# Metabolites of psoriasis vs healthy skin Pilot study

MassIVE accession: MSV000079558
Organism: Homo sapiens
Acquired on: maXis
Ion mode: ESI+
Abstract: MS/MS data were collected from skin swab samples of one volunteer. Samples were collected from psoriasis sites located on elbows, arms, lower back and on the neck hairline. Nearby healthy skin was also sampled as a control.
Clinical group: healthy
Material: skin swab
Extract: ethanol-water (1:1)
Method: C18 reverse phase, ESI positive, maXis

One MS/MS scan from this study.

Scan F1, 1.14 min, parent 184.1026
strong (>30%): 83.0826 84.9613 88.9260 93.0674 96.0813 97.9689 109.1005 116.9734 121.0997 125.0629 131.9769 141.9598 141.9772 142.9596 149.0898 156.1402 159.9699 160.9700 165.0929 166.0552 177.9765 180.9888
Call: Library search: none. No confident formula. Fragments with one fitting formula: 109.1005 C8H13+.
